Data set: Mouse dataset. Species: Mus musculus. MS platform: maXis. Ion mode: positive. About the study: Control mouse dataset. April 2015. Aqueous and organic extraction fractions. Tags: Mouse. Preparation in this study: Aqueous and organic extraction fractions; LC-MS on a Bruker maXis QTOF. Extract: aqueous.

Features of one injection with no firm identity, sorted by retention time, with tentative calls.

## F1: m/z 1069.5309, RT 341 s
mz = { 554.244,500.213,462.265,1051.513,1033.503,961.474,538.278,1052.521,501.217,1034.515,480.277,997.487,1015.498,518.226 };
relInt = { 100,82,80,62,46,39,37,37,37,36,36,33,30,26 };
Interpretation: Precursor loses H2O to 1051.513, 2 H2O to 1033.503, 3 H2O to 1015.498.

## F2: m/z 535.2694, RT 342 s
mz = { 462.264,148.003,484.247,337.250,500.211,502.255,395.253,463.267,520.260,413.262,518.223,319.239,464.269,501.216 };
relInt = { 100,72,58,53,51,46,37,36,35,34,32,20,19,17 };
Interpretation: No confident match or formula.

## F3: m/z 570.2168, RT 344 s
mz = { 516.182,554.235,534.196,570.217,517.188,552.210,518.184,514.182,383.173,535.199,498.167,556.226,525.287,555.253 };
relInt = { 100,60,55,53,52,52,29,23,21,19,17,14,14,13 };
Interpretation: Precursor loses 2 H2O to 534.196, 3 H2O to 516.182.

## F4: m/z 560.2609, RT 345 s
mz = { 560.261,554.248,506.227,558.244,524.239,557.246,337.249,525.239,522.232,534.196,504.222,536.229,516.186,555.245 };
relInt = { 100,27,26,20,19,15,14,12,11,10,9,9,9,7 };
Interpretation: Precursor loses 2 H2O to 524.239, 3 H2O to 506.227.

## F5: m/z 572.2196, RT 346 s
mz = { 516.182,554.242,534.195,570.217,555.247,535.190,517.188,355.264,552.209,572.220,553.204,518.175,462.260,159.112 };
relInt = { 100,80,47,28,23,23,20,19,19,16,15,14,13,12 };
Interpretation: Unknown.

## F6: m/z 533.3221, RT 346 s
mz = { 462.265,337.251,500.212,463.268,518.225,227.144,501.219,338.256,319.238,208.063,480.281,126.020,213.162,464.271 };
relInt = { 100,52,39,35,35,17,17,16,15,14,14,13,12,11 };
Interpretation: Fragment formulas: 462.265 C26H40NO4S+, 227.144 C16H19O+, 208.063 C7H14NO4S+. Tentatively Taurocholic acid, CC(CCC(=O)NCCS(=O)(=O)O)C1CCC2C3C(O)CC4CC(O)CCC4(C)C3CC(O)C12C (C26H45NO7S, [M+NH4]+). Likely class: Steroids and steroid derivatives.
Ranked candidates for C26H45NO7S [M+NH4]+: Taurocholic acid, CC(CCC(=O)NCCS(=O)(=O)O)C1CCC2C3C(O)CC4CC(O)CCC4(C)C3CC(O)C12C, p=0.69 | CC(CCC(=O)NCCS(=O)(=O)O)C1CCC2C3(O)CCC4CC(O)CCC4(C)C3CC(O)C12C, p=0.07 | CC1CC(O)CC2CC(O)C3C(CC(O)C4(C)C(C(C)CCC(=O)NCCS(=O)(=O)O)CCC34)C12, p=0.03 | something else, p=0.21

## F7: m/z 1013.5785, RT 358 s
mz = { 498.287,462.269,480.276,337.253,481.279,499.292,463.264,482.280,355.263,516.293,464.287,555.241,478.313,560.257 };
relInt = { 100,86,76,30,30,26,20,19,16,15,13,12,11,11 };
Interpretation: Tentative composition C52H89N2O13S2+. This ion alone may not settle the call.

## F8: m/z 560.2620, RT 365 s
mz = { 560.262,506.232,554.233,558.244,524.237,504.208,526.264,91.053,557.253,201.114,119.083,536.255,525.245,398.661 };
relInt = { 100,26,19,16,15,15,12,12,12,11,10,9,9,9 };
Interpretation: Precursor loses 3 H2O to 506.232.

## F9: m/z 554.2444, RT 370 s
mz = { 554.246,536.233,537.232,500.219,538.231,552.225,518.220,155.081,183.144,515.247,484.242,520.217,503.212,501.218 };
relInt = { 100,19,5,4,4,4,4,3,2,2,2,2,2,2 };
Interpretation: Precursor loses H2O to 536.233, 2 H2O to 518.220. Ranked ion formulas (unconfirmed): C27H37N3NaO8+ (73% of fragment height); C33H36N3O3S+ (77% of fragment height); C27H35F3N3O6+ (77% of fragment height).

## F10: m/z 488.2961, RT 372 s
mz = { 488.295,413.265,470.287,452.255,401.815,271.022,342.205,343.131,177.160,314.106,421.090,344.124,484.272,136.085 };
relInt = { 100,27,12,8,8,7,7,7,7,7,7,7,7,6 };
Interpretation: Precursor loses H2O to 470.287, C2H5NO2 to 413.265. Main product ions: 470.287 C26H41NNaO5+, 342.205 C19H29NNaO3+. Tentative composition C26H43NNaO6+.

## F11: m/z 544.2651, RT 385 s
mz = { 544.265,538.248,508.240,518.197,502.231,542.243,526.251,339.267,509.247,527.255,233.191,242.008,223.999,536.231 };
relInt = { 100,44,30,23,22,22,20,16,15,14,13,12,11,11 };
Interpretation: Precursor loses H2O to 526.251.

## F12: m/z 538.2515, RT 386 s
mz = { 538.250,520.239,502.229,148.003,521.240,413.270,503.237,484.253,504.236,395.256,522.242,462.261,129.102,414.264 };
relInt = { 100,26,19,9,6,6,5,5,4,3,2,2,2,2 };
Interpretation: Precursor loses H2O to 520.239, 2 H2O to 502.229. Ranked ion formulas (unconfirmed): C27H37N3NaO7+ (73% of fragment height); C24H41KN3O8+ (76% of fragment height).

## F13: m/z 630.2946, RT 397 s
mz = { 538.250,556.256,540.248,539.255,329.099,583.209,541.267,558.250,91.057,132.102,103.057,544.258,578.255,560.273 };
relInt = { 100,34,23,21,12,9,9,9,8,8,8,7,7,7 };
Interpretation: Fragments with one fitting formula: 132.102 C6H14NO2+.

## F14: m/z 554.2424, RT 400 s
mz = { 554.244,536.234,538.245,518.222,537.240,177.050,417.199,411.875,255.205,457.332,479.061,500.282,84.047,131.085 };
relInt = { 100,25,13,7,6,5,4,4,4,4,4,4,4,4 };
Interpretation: Precursor loses H2O to 536.234, 2 H2O to 518.222. Fragments with one fitting formula: 131.085 C10H11+. Ranked ion formulas (unconfirmed): C21H41NNaO14+ (61% of fragment height).

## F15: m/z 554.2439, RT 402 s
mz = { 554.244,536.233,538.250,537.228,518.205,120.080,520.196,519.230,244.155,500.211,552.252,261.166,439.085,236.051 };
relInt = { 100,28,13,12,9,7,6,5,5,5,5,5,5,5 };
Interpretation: Precursor loses H2O to 536.233, 3 H2O to 500.211. Fragments with one fitting formula: 120.080 C8H10N+. Commonly read as 120.080 (phenylalanine immonium), though other structures fit.

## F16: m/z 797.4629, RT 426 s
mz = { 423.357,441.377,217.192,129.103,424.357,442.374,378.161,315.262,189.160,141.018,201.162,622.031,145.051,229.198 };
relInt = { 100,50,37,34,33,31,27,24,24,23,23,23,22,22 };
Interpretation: Fragments with one fitting formula: 129.103 C6H13N2O+.

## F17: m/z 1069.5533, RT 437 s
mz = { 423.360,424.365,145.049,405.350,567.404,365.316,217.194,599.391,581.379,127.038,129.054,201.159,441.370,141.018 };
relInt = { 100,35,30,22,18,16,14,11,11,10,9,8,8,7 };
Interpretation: Fragment formulas: 423.360 C30H47O+, 145.049 C6H9O4+. [M+H]+ of C54H84O21; probably Soyasaponin bg, CC1=C(O)C(=O)CC(OC2CC(C)(C)CC3C4=CCC5C6(C)CCC(OC7OC(C(=O)O)C(O)C(O)C7OC7OC(CO)C(O)C(O)C7OC7OC(C)C(O)C(O)C7O)C(C)(CO)C6CCC5(C)C4(C)CCC23C)O1 or a near isomer.
Ranked candidates for C54H84O21 [M+H]+: Soyasaponin bg, CC1=C(O)C(=O)CC(OC2CC(C)(C)CC3C4=CCC5C6(C)CCC(OC7OC(C(=O)O)C(O)C(O)C7OC7OC(CO)C(O)C(O)C7OC7OC(C)C(O)C(O)C7O)C(C)(CO)C6CCC5(C)C4(C)CCC23C)O1, p=0.71 | something else, p=0.29

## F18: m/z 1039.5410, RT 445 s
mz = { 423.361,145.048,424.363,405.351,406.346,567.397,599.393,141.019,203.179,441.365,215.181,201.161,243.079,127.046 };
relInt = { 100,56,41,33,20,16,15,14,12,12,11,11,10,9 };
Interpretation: [M+H]+ of C53H82O20; probably 3-Rha(1-2)Ara(1-2)GluA-22-DDMP Soyasaponenol B (NMR), CC1=C(O)C(=O)CC(OC2CC(C)(C)CC3C4=CCC5C6(C)CCC(OC7OC(C(=O)O)C(O)C(O)C7OC7OCC(O)C(O)C7OC7OC(C)C(O)C(O)C7O)C(C)(CO)C6CCC5(C)C4(C)CCC23C)O1 or a near isomer. This scan alone may not settle the call.
Ranked candidates for C53H82O20 [M+H]+: 3-Rha(1-2)Ara(1-2)GluA-22-DDMP Soyasaponenol B (NMR), CC1=C(O)C(=O)CC(OC2CC(C)(C)CC3C4=CCC5C6(C)CCC(OC7OC(C(=O)O)C(O)C(O)C7OC7OCC(O)C(O)C7OC7OC(C)C(O)C(O)C7O)C(C)(CO)C6CCC5(C)C4(C)CCC23C)O1, p=0.38 | something else, p=0.62

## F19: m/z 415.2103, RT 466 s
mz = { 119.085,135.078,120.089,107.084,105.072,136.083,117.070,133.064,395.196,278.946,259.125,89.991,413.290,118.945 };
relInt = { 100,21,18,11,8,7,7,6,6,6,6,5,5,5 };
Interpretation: Ion C24H31O6+, likely [M+H]+ of C24H30O6; structure open.

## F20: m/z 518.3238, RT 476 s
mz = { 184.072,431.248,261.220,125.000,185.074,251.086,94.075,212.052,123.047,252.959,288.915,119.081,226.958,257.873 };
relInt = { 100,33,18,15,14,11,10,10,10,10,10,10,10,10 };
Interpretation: A weak lead: LPC 18:3, C26H48NO7P, [M+H]+. This scan alone may not settle the call.

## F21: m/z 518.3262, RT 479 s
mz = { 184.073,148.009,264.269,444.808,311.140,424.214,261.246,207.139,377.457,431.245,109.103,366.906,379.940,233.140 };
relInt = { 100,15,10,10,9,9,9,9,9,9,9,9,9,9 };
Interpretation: A weak lead: LPC 18:3, C26H48NO7P, [M+H]+. This scan alone may not settle the call.

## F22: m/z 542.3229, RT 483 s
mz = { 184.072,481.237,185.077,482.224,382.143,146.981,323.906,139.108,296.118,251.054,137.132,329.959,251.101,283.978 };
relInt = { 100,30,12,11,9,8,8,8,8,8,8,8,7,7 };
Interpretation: Fragments: 251.101 C10H20O5P+, 137.132 C10H17+. A weak lead: LPC 20:5, C28H48NO7P, [M+H]+.

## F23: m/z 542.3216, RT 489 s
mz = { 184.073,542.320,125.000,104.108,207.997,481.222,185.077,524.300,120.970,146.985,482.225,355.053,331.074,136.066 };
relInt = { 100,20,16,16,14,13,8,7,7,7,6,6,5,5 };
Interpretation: A weak lead: LPC 20:5, C28H48NO7P, [M+H]+.

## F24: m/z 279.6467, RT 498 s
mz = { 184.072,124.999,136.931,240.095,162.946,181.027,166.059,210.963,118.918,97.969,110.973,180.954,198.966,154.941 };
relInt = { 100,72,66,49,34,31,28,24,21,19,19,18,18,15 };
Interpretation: Not annotated.

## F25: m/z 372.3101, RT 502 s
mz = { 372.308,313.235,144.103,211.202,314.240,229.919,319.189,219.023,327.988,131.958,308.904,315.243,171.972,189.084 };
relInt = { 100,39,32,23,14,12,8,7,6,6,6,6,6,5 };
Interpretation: Precursor loses C3H9N to 313.235. Composition C21H42NO4+; not identified further.

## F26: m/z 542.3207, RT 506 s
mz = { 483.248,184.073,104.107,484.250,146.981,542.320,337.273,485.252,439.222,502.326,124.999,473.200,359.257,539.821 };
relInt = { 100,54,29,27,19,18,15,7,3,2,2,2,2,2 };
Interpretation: Precursor loses C3H9N to 483.248. Ion C26H50NNaO7P+, likely [M+Na]+ of C26H50NO7P; structure open.

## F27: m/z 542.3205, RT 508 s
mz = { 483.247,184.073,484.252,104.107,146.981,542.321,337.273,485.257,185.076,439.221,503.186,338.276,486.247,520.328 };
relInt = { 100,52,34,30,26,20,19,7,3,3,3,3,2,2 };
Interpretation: Precursor loses C3H9N to 483.247. Ion C26H50NNaO7P+, likely [M+Na]+ of C26H50NO7P; structure open.

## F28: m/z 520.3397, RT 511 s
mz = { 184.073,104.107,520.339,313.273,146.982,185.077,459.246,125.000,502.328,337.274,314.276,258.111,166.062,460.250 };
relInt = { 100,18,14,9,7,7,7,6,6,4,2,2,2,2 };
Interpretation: Main product ions: 313.273 C19H37O3+, 104.107 C5H14NO+. A weak lead: LPC 18:2, C26H50NO7P, [M+H]+.

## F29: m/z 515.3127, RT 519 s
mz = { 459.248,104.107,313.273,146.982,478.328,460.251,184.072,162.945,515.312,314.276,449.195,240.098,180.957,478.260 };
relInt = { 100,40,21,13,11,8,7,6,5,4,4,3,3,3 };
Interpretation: Precursor loses C4H8 to 459.248. Fragments with one fitting formula: 104.107 C5H14NO+. Commonly read as 104.107 (choline), though other structures fit.
